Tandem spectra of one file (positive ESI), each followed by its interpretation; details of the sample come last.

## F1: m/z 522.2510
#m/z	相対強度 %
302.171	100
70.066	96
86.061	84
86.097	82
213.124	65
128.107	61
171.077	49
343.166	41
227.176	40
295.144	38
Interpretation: Fragments with one fitting formula: 171.077 C7H11N2O3+, 128.107 C7H14NO+, 86.097 C5H12N+, 86.061 C4H8NO+, 70.066 C4H8N+. Formula: undetermined. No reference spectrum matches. Retention 250 s.

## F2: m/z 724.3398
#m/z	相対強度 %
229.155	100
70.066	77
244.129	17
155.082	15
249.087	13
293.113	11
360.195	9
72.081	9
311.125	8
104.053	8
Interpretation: Fragments with one fitting formula: 155.082 C7H11N2O2+, 72.081 C4H10N+, 70.066 C4H8N+. Formula: undetermined. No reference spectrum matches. Retention 257 s.

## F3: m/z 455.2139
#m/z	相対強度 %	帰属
229.119	100	C10H17N2O4+
70.066	92	C4H8N+
102.055	80	C4H8NO2+
183.113	79	C9H15N2O2+
181.097	50	C9H13N2O2+
84.045	45	C4H6NO+
209.092	38	C10H13N2O3+
72.082	33	C4H10N+
118.087	23	C5H12NO2+
338.134	18	C15H20N3O6+ (C5H11NO2 lost)
Interpretation: Ion C20H31N4O8+, likely [M+H]+ of C20H30N4O8; structure open. Class: Polypeptides. Retention 247 s.
Candidates for C20H32N4O9 [M+H-H2O]+, with the chance of each: CC(C)C(NC(=O)C(CCC(=O)O)NC(=O)C1CCCN1C(=O)C(N)CCC(=O)O)C(=O)O (in silico), p=10% | something else, p=90%

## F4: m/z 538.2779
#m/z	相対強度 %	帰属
311.176	100	C19H23N2O2+
116.071	56	C5H10NO2+
339.171	55
264.123	54	C14H18NO4+
70.066	38	C4H8N+
359.197	37	C20H27N2O4+ (C6H13NO5 lost)
120.081	32	C8H10N+
212.128	31	C11H18NO3+
86.097	24	C5H12N+
454.233	24	C25H32N3O5+ (CH8O4 lost)
Interpretation: Tentative composition C26H40N3O9+. A better scan would help confirm this. Retention 253 s.

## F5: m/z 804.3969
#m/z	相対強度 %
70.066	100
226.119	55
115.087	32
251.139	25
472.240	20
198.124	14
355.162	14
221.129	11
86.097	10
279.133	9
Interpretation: Fragments with one fitting formula: 115.087 C5H11N2O+, 86.097 C5H12N+, 70.066 C4H8N+. Formula: undetermined. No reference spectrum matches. Retention 245 s.

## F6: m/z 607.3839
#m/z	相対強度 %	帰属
213.124	100	C10H17N2O3+
70.066	60	C4H8N+
197.129	60	C10H17N2O2+
296.197	41	C15H26N3O3+
169.134	41	C9H17N2O+
395.265	16	C20H35N4O4+
116.071	12	C5H10NO2+
367.271	8
72.082	7	C4H10N+
86.097	4
Interpretation: [M+H]+ of C30H50N6O7; a weak lead is CC(C)C(NC(=O)C1CCCN1)C(=O)NC(C(=O)NC(C(=O)N1CCCC1C(=O)N1CCCC1C(=O)O)C(C)C)C(C)C or something close to it. Class: Polypeptides. Retention 248 s.
Candidates for C30H50N6O7 [M+H]+, with the chance of each: CC(C)C(NC(=O)C1CCCN1)C(=O)NC(C(=O)NC(C(=O)N1CCCC1C(=O)N1CCCC1C(=O)O)C(C)C)C(C)C, p=62% | something else, p=38%

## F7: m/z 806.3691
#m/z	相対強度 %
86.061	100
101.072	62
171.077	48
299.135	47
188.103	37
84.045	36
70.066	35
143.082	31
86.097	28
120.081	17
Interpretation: Fragments with one fitting formula: 171.077 C7H11N2O3+, 143.082 C6H11N2O2+, 120.081 C8H10N+, 101.072 C4H9N2O+, 86.097 C5H12N+, 86.061 C4H8NO+, 84.045 C4H6NO+. Formula: undetermined. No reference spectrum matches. Retention 271 s.

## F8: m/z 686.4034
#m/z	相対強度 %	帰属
70.066	100	C4H8N+
169.109	26	C7H13N4O+
112.087	21	C5H10N3+
86.097	20	C5H12N+
229.155	17	C11H21N2O3+
116.071	12	C5H10NO2+
155.082	12	C7H11N2O2+
127.087	10	C6H11N2O+
169.133	10
197.104	9	C8H13N4O2+
Interpretation: Tentative composition C33H52N9O7+. Retention 279 s.

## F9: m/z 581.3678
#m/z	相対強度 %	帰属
70.066	100	C4H8N+
169.134	60	C9H17N2O+
215.139	39	C10H19N2O3+
197.129	34	C10H17N2O2+
86.097	11	C5H12N+
127.087	11	C6H11N2O+
155.082	10	C7H11N2O2+
272.161	9	C12H22N3O4+
116.071	9	C5H10NO2+
72.082	9	C4H10N+
Interpretation: [M+H]+ of C28H48N6O7; a weak lead is CC(C)CC(NC(=O)C(NC(=O)C1CCCN1)C(C)C)C(=O)NCC(=O)N1CCCC1C(=O)NC(C(=O)O)C(C)C or something close to it. Class: Polypeptides. Retention 280 s.
Candidates for C28H48N6O7 [M+H]+, with the chance of each: CC(C)CC(NC(=O)C(NC(=O)C1CCCN1)C(C)C)C(=O)NCC(=O)N1CCCC1C(=O)NC(C(=O)O)C(C)C, p=42% | something else, p=58%

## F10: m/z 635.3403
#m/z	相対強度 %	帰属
70.066	100	C4H8N+
314.171	61	C14H24N3O5+
217.119	36	C9H17N2O4+
86.097	22	C5H12N+
213.124	7	C10H17N2O3+
120.081	6	C8H10N+
296.161	6	C14H22N3O4+
98.061	5	C5H8NO+
183.150	4	C10H19N2O+
199.108	4	C9H15N2O3+
Interpretation: Tentative composition C30H47N6O9+. Retention 285 s.

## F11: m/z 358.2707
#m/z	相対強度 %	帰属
86.097	100	C5H12N+
199.181	49	C11H23N2O+ (C7H13NO3 lost)
227.176	16	C12H23N2O2+ (C6H13NO2 lost)
245.186	5	C12H25N2O3+ (C6H11NO lost)
Interpretation: Ion C18H36N3O4+, likely [M+H]+ of C18H35N3O4; structure open. Retention 272 s.
Candidates for C18H35N3O4 [M+H]+, with the chance of each: Leu-leu-leu, CC(C)CC(N)C(=O)NC(CC(C)C)C(=O)NC(CC(C)C)C(=O)O, p=15% | Ile-Ile-Ile, CCC(C)C(N)C(=O)NC(C(=O)NC(C(=O)O)C(C)CC)C(C)CC, p=4% | something else, p=81%

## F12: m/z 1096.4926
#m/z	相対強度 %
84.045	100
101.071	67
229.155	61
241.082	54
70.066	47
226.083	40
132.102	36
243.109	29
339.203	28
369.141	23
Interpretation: Fragments with one fitting formula: 132.102 C6H14NO2+, 101.071 C4H9N2O+, 84.045 C4H6NO+, 70.066 C4H8N+. Formula: undetermined. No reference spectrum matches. Retention 253 s.

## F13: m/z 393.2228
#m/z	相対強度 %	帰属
128.107	100	C7H14NO+
273.181	54	C13H25N2O4+ (C4H8O4 lost)
86.097	41	C5H12N+
120.081	25	C8H10N+
70.066	15	C4H8N+
231.171	12	C11H23N2O3+ (C6H10O5 lost)
114.092	10	C6H12NO+
309.181	8	C16H25N2O4+ (CH8O4 lost)
72.082	7	C4H10N+
143.118	7	C7H15N2O+
Interpretation: Ion C17H33N2O8+, likely [M+H]+ of C17H32N2O8; structure open. Class: Carboxylic acids and derivatives. Retention 270 s.

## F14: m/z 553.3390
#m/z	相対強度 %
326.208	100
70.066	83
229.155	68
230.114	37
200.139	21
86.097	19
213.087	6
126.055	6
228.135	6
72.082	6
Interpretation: Fragments with one fitting formula: 126.055 C6H8NO2+, 86.097 C5H12N+, 72.082 C4H10N+, 70.066 C4H8N+. Candidate ion formulas, none certain: C31H45N4O5+ 0.13. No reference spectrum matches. Retention 282 s.

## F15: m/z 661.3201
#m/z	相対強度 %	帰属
70.066	100	C4H8N+
169.134	50	C9H17N2O+
227.103	25	C10H15N2O4+
197.129	24	C10H17N2O2+
326.171	21	C15H24N3O5+
86.097	14	C5H12N+
116.071	12	C5H10NO2+
136.076	12	C8H10NO+
193.097	10	C10H13N2O2+
441.234	8	C20H33N4O7+
Interpretation: Ion C31H45N6O10+, likely [M+H]+ of C31H44N6O10; structure open. Retention 244 s.

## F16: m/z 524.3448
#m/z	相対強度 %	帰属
169.134	100	C9H17N2O+
197.129	81	C10H17N2O2+
70.066	79	C4H8N+
116.071	31	C5H10NO2+
312.192	26	C15H26N3O4+
185.165	20	C10H21N2O+
213.160	19	C11H21N2O2+
72.081	15	C4H10N+
310.213	15	C16H28N3O3+
86.097	14	C5H12N+
Interpretation: [M+H]+ of C26H45N5O6; a weak lead is CC(C)CC(NC(=O)C(N)C(C)C)C(=O)N1CCCC1C(=O)NC(C(=O)N1CCCC1C(=O)O)C(C)C or something close to it. Class: Polypeptides. Retention 281 s.
Candidates for C26H45N5O6 [M+H]+, with the chance of each: CC(C)CC(NC(=O)C(N)C(C)C)C(=O)N1CCCC1C(=O)NC(C(=O)N1CCCC1C(=O)O)C(C)C, p=61% | CCC(C)C(NC(=O)C(N)C(C)C)C(=O)N1CCCC1C(=O)NC(C(=O)N1CCCC1C(=O)O)C(C)C (in silico), p=3% | something else, p=36%

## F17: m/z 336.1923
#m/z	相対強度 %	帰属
120.081	100	C8H10N+
177.102	86	C10H13N2O+ (C7H13NO3 lost)
143.118	64	C7H15N2O+ (C10H11NO3 lost)
86.097	33	C5H12N+
166.087	17	C9H12NO2+ (C8H14N2O2 lost)
205.097	12	C11H13N2O2+ (C6H13NO2 lost)
132.102	10	C6H14NO2+
75.056	9	C2H7N2O+
171.113	8	C8H15N2O2+ (C9H11NO2 lost)
Interpretation: [M+H]+ of C17H25N3O4; a weak lead is Gly-Leu-Phe, CC(C)CC(NC(=O)CN)C(=O)NC(Cc1ccccc1)C(=O)O or something close to it. Retention 266 s.
Candidates for C17H25N3O4 [M+H]+, with the chance of each: Gly-Leu-Phe, CC(C)CC(NC(=O)CN)C(=O)NC(Cc1ccccc1)C(=O)O, p=29% | Gly-Phe-Leu, CC(C)CC(NC(=O)C(Cc1ccccc1)NC(=O)CN)C(=O)O, p=5% | Gly-Phe-Ile, CCC(C)C(NC(=O)C(Cc1ccccc1)NC(=O)CN)C(=O)O, p=5% | Gly-Ile-Phe, CCC(C)C(NC(=O)CN)C(=O)NC(Cc1ccccc1)C(=O)O, p=5% | something else, p=56%

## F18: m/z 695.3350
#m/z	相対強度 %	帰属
70.066	100	C4H8N+
86.097	20	C5H12N+
171.077	18	C7H11N2O3+
436.183	18
165.102	17	C9H13N2O+
244.129	17	C10H18N3O4+
147.077	16	C5H11N2O3+
86.061	13	C4H8NO+
408.190	11
379.162	10
Interpretation: Tentative composition C30H47N8O11+. Retention 255 s.

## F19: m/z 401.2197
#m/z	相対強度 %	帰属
258.160	100	C15H20N3O+ (C6H9NO3 lost)
116.071	62	C5H10NO2+
241.134	49	C15H17N2O+ (C6H12N2O3 lost)
70.066	39	C4H8N+
286.155	33	C16H20N3O2+ (C5H9NO2 lost)
86.097	31	C5H12N+
159.092	30	C10H11N2+
186.128	28	C13H16N+
130.065	28	C9H8N+
187.087	22	C11H11N2O+
Interpretation: [M+H]+ of C21H28N4O4; probably CC(C)C(NC(=O)C(N)Cc1c[nH]c2ccccc12)C(=O)N1CCCC1C(=O)O or a near isomer. Class: Carboxylic acids and derivatives. Retention 255 s.
Candidates for C21H28N4O4 [M+H]+, with the chance of each: CC(C)C(NC(=O)C(N)Cc1c[nH]c2ccccc12)C(=O)N1CCCC1C(=O)O, p=77% | something else, p=23%

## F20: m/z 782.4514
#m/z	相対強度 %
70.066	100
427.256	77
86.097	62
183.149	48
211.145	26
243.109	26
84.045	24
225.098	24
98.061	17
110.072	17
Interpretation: Fragments with one fitting formula: 110.072 C5H8N3+, 98.061 C5H8NO+, 86.097 C5H12N+, 84.045 C4H6NO+, 70.066 C4H8N+. Formula: undetermined. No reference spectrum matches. Retention 260 s.

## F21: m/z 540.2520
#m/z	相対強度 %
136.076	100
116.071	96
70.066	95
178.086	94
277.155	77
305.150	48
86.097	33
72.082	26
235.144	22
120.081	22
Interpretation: Fragments with one fitting formula: 136.076 C8H10NO+, 120.081 C8H10N+, 116.071 C5H10NO2+, 86.097 C5H12N+, 72.082 C4H10N+, 70.066 C4H8N+. Formula: undetermined. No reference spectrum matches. Retention 272 s.

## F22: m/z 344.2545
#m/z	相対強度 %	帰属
86.097	100	C5H12N+
185.165	73	C10H21N2O+ (C7H13NO3 lost)
72.082	43	C4H10N+
213.160	30	C11H21N2O2+ (C6H13NO2 lost)
231.171	6	C11H23N2O3+ (C6H11NO lost)
245.186	5	C12H25N2O3+ (C5H9NO lost)
199.181	4	C11H23N2O+ (C6H11NO3 lost)
132.102	4
70.066	3
Interpretation: [M+H]+ of C17H33N3O4; a weak lead is Val-Leu-Ile, CCC(C)C(NC(=O)C(CC(C)C)NC(=O)C(N)C(C)C)C(=O)O or something close to it. Class: Polypeptides. Retention 249 s.
Candidates for C17H33N3O4 [M+H]+, with the chance of each: Val-Ile-Ile, CCC(C)C(NC(=O)C(NC(=O)C(N)C(C)C)C(C)CC)C(=O)O, p=6% | Val-Ile-Leu, CCC(C)C(NC(=O)C(N)C(C)C)C(=O)NC(CC(C)C)C(=O)O, p=4% | Val-Leu-Ile, CCC(C)C(NC(=O)C(CC(C)C)NC(=O)C(N)C(C)C)C(=O)O, p=3% | something else, p=87%

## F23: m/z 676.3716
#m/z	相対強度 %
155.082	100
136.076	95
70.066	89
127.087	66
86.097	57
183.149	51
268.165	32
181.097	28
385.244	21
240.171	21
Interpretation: Fragments with one fitting formula: 155.082 C7H11N2O2+, 136.076 C8H10NO+, 127.087 C6H11N2O+, 86.097 C5H12N+, 70.066 C4H8N+. Formula: undetermined. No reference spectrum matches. Retention 267 s.

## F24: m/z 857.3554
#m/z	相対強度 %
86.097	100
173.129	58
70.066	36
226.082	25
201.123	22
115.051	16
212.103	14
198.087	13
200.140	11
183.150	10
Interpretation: Fragments with one fitting formula: 173.129 C8H17N2O2+, 115.051 C4H7N2O2+, 86.097 C5H12N+, 70.066 C4H8N+. Formula: undetermined. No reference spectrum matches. Retention 274 s.

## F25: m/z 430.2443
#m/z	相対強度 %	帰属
216.123	100	C10H18NO4+
123.117	27	C9H15+
159.065	26	C7H11O4+
430.244	20	C21H36NO8+ (precursor)
70.066	16	C4H8N+
86.097	13	C5H12N+
115.039	11	C5H7O3+
81.071	9	C6H9+
84.081	9	C5H10N+
102.092	8	C5H12NO+
Interpretation: Tentative composition C21H36NO8+. Retention 279 s.
Candidates for C21H35NO8 [M+H]+, with the chance of each: CC1(C)CC(OC(=O)CCCC(=O)O)CC(C)(C)N1CCOC(=O)CCCC(=O)O (in silico), p=14% | something else, p=86%

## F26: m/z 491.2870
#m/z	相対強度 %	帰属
229.155	100	C11H21N2O3+
70.066	95	C4H8N+
213.123	50	C10H17N2O3+
136.076	21	C8H10NO+
116.071	11	C5H10NO2+
235.144	9	C13H19N2O2+
263.139	6	C14H19N2O3+
72.081	4	C4H10N+
251.121	4
Interpretation: Tentative composition C25H39N4O6+. Retention 256 s.

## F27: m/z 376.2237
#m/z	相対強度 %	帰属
116.071	100	C5H10NO2+
120.081	81	C8H10N+
233.165	50	C14H21N2O+ (C6H9NO3 lost)
86.097	42	C5H12N+
70.066	16	C4H8N+
261.160	14	C15H21N2O2+ (C5H9NO2 lost)
Interpretation: [M+H]+ of C20H29N3O4; a weak lead is Leu-Phe-Pro, CC(C)CC(N)C(=O)NC(Cc1ccccc1)C(=O)N1CCCC1C(=O)O or something close to it. Class: Carboxylic acids and derivatives. Retention 253 s.
Candidates for C20H29N3O4 [M+H]+, with the chance of each: Leu-Phe-Pro, CC(C)CC(N)C(=O)NC(Cc1ccccc1)C(=O)N1CCCC1C(=O)O, p=25% | Ile-Phe-Pro, CCC(C)C(N)C(=O)NC(Cc1ccccc1)C(=O)N1CCCC1C(=O)O, p=9% | Phe-Leu-Pro, CC(C)CC(NC(=O)C(N)Cc1ccccc1)C(=O)N1CCCC1C(=O)O, p=4% | Phe-Ile-Pro, CCC(C)C(NC(=O)C(N)Cc1ccccc1)C(=O)N1CCCC1C(=O)O, p=4% | something else, p=58%

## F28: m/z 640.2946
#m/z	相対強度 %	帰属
86.097	100	C5H12N+
312.156	57	C14H22N3O5+
185.165	54	C10H21N2O+
266.150	38	C13H20N3O3+
72.082	27	C4H10N+
201.123	26	C9H17N2O3+
213.160	25	C11H21N2O2+
70.066	24	C4H8N+
102.055	15	C4H8NO2+
183.113	12	C9H15N2O2+
Interpretation: Ion C25H47N5O12P+, likely [M+H]+ of C25H46N5O12P; structure open. Retention 270 s.

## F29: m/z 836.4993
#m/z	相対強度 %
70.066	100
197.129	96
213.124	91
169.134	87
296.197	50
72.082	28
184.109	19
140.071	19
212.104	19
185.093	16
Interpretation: Fragments with one fitting formula: 169.134 C9H17N2O+, 140.071 C7H10NO2+, 72.082 C4H10N+, 70.066 C4H8N+. Formula: undetermined. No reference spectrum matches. Retention 264 s.

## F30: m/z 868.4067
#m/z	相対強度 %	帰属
70.066	100	C4H8N+
324.155	49	C15H22N3O5+
227.103	30	C10H15N2O4+
195.113	29	C10H15N2O2+
296.125	26	C13H18N3O5+
296.161	18	C14H22N3O4+
86.097	15	C5H12N+
216.098	13	C8H14N3O4+
199.108	11	C9H15N2O3+
102.055	11	C4H8NO2+
Interpretation: Ion C37H58N9O15+, likely [M+H]+ of C37H57N9O15; structure open. Class: Polypeptides. Retention 274 s.

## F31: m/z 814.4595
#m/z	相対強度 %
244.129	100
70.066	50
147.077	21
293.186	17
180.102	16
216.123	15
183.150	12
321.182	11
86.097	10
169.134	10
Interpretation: Fragments with one fitting formula: 147.077 C5H11N2O3+, 86.097 C5H12N+, 70.066 C4H8N+. Formula: undetermined. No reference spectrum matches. Retention 246 s.

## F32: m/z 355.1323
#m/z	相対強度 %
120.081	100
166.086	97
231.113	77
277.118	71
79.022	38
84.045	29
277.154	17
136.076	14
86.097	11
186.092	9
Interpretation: Candidate ion formulas, none certain: C16H23N2O5S+ 0.59. The first would be C16H22N2O5S as [M+H]+. Assuming C16H23N2O5S+: fragments: 277.118 C14H17N2O4+, 231.113 C13H15N2O2+, 186.092 C12H12NO+, 166.086 C9H12NO2+, 136.076 C8H10NO+, 120.081 C8H10N+, 86.097 C5H12N+, 84.045 C4H6NO+, 79.022 C2H7OS+. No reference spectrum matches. Retention 278 s.

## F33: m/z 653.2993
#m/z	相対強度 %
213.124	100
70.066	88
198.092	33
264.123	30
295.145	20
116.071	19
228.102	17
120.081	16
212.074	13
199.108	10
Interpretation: Fragments with one fitting formula: 120.081 C8H10N+, 116.071 C5H10NO2+, 70.066 C4H8N+. Formula: undetermined. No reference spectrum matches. Retention 277 s.

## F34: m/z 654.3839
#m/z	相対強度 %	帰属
427.256	100	C20H35N4O6+
70.066	86	C4H8N+
183.149	50	C10H19N2O+
86.097	50	C5H12N+
200.140	40	C9H18N3O2+
211.144	33	C11H19N2O2+
308.197	18	C16H26N3O3+
98.061	17	C5H8NO+
126.055	17	C6H8NO2+
330.203	17	C15H28N3O5+
Interpretation: [M+H]+ of C30H51N7O9; a weak lead is CCC(C)C(NC(=O)C(N)CC(N)=O)C(=O)N1CCCC1C(=O)N1CCCC1C(=O)NC(CC(C)C)C(=O)NC(C(=O)O)C(C)O or something close to it. Class: Polypeptides. Retention 265 s.
Candidates for C30H51N7O9 [M+H]+, with the chance of each: CCC(C)C(NC(=O)C(N)CC(N)=O)C(=O)N1CCCC1C(=O)N1CCCC1C(=O)NC(CC(C)C)C(=O)NC(C(=O)O)C(C)O, p=52% | CC(C)CC(NC(=O)C1CCCN1C(=O)C1CCCN1C(=O)C(CC(C)C)NC(=O)C(N)CC(N)=O)C(=O)NC(C(=O)O)C(C)O, p=6% | CCC(C)C(NC(=O)C1CCCN1C(=O)C1CCCN1C(=O)C(NC(=O)C(N)CC(N)=O)C(C)CC)C(=O)NC(C(=O)O)C(C)O (in silico), p=3% | something else, p=39%

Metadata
Organism: Bacteroides vulgatus
Mass spectrometer: Q Exactive
Method: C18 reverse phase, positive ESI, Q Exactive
Treatment: no chemical mixture (control)
Time: 24 h
Extract: methanol-water 1:1
Strain: ATCC 8482
Title: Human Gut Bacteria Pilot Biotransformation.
